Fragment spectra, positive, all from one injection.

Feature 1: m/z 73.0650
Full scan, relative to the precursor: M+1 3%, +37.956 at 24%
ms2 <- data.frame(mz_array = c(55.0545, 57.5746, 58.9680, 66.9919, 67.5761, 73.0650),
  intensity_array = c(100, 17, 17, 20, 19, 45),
  label = c("C4H7+", NA, NA, NA, NA, "precursor"))
Call: Ion formula C4H9O+; adduct and structure open. (p = 1.00). Eluted at 10 s. Energy setting: 35.
Structure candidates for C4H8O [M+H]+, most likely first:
  2-methylpropanal, CC(C)C=O 35%
  Butanone, CCC(C)=O 12%
  Butanal, CCCC=O 8%
  not listed 45%

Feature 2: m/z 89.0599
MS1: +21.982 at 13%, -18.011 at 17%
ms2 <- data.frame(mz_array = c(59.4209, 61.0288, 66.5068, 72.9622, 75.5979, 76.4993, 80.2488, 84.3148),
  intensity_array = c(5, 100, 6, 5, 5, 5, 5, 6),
  label = c(NA, "C2H5O2+", NA, NA, NA, NA, NA, NA))
Call: [M+H]+ of C4H8O2; best candidate, uncertain: Ethyl acetate, CCOC(C)=O. A better scan would help confirm this. (p = 0.54). Eluted at 11 s. Energy setting: 35.
Structure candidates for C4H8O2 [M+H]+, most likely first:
  Ethyl acetate, CCOC(C)=O 54%
  Isopropyl formate, CC(C)OC=O 8%
  not listed 38%

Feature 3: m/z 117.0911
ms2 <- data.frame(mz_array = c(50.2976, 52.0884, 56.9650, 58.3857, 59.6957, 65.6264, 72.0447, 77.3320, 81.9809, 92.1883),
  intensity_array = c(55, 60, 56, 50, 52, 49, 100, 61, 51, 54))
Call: Ion C6H13O2+, likely [M+H]+ of C6H12O2; structure open. Much of the strong signal is not assigned to this ion. The spectrum may be mixed. Eluted at 11 s. Energy setting: 35.

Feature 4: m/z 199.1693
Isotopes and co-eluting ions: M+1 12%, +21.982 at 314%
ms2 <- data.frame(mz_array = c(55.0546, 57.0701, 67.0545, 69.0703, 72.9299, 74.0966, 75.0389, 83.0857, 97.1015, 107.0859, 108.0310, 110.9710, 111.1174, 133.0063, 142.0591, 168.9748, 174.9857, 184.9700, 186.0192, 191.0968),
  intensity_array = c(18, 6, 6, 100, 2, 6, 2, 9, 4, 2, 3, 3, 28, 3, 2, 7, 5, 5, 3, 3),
  label = c("C4H7+", "C4H9+", "C5H7+", "C5H9+", NA, NA, NA, "C6H11+", NA, NA, NA, NA, "C8H15+", NA, NA, NA, NA, NA, NA, NA))
Call: Ion C12H23O2+, likely [M+H]+ of C12H22O2; structure open. (p = 0.87). Eluted at 12 s. Energy setting: 35.

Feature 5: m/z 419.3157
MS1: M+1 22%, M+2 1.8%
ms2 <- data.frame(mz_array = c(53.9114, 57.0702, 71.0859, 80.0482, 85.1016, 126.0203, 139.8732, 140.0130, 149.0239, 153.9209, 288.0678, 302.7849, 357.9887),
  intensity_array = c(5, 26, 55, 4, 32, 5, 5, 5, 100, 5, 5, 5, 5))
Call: Candidate ion formulas, none certain: C26H43O4+ 0.85. If right, neutral C26H42O4, [M+H]+. Under C26H43O4+: fragment formulas: 149.0239 C8H5O3+, 85.1016 C6H13+, 71.0859 C5H11+, 57.0702 C4H9+. Eluted at 13 s. Energy setting: 35.

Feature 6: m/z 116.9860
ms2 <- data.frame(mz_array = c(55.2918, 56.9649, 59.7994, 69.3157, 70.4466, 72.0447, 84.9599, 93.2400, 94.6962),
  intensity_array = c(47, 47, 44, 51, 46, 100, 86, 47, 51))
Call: Likely inorganic or metal-containing ion. A better scan would help confirm this. (p = 0.78) The spectrum may be mixed. Eluted at 13 s. Energy setting: 35.

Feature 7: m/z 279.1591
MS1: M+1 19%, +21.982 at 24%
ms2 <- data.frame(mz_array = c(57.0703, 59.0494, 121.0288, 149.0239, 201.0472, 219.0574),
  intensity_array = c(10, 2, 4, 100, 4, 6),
  label = c("C4H9+", NA, "C7H5O2+", "C8H5O3+", NA, NA))
Call: [M+H]+ of C16H22O4; probably Dibutyl phthalate, CCCCOC(=O)c1ccccc1C(=O)OCCCC or a near isomer. Likely class: Benzene and substituted derivatives. (p = 0.82). Eluted at 14 s. Energy setting: 35.
Structure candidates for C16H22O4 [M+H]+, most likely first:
  Dibutyl phthalate, CCCCOC(=O)c1ccccc1C(=O)OCCCC 82%
  Diisobutyl phthalate, CC(C)COC(=O)c1ccccc1C(=O)OCC(C)C 6%
  not listed 12%

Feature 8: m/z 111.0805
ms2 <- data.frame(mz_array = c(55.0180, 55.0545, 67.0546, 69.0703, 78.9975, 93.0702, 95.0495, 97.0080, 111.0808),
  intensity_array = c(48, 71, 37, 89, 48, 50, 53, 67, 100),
  label = c("C3H3O+", "C4H7+", "C5H7+", "C5H9+", NA, "C7H9+", "C6H7O+", NA, "precursor"))
Call: Ion C7H11O+, likely [M+H]+ of C7H10O; structure open. (p = 0.78) The spectrum may be mixed. Eluted at 15 s. Energy setting: 35.

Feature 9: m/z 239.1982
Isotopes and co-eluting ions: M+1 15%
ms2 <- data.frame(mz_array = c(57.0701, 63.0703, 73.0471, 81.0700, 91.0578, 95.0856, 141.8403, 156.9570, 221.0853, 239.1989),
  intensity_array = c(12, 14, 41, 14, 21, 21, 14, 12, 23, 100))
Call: Likely siloxane background ion. (p = 0.95). Eluted at 15 s. Energy setting: 35.

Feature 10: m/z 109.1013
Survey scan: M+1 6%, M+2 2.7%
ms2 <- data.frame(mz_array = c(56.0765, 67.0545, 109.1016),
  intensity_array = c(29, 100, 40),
  label = c(NA, "C5H7+", "precursor"))
Call: Ion formula C8H13+; adduct and structure open. A better scan would help confirm this. (p = 0.98). Eluted at 16 s. Energy setting: 35.

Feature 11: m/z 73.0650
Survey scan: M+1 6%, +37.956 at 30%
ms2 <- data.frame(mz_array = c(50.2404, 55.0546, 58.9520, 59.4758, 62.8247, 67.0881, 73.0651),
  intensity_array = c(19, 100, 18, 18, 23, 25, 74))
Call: Ion formula C4H9O+; adduct and structure open. Eluted at 16 s. Energy setting: 35.

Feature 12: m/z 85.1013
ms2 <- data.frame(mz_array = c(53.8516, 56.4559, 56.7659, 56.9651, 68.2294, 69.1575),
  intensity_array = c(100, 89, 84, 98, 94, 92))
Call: Ion formula C6H13+; adduct and structure open. A better scan would help confirm this. Much of the strong signal is not assigned to this ion. The spectrum may be mixed. Eluted at 16 s. Energy setting: 35.

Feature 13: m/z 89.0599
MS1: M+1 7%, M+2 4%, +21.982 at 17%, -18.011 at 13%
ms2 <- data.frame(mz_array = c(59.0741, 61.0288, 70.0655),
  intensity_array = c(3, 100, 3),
  label = c(NA, "C2H5O2+", NA))
Call: Ion C4H9O2+, likely [M+H]+ of C4H8O2; structure open. (p = 0.77). Eluted at 16 s. Energy setting: 35.
Structure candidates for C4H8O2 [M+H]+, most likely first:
  Ethyl acetate, CCOC(C)=O 36%
  Isopropyl formate, CC(C)OC=O 9%
  2-methyloxetan-2-ol, CC1(O)CCO1 3%
  not listed 52%

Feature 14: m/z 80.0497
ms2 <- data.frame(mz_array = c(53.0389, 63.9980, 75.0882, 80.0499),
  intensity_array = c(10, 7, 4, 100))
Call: Ion formula C5H6N+; adduct and structure open. Eluted at 17 s. Energy setting: 35.

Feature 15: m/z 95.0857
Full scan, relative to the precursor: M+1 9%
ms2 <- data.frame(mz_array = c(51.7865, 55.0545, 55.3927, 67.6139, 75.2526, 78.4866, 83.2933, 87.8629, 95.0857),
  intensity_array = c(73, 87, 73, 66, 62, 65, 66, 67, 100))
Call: Best ion formula, uncertain: C7H11+. A better scan would help confirm this. Much of the strong signal is not assigned to this ion. Eluted at 17 s. Energy setting: 35.

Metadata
Sample origin: Vibrio cholerae
Mass spectrometer: Thermo Fusion Orbitrap
Method: rp pos
Strain: N16961 background
Material: bacterial cells
This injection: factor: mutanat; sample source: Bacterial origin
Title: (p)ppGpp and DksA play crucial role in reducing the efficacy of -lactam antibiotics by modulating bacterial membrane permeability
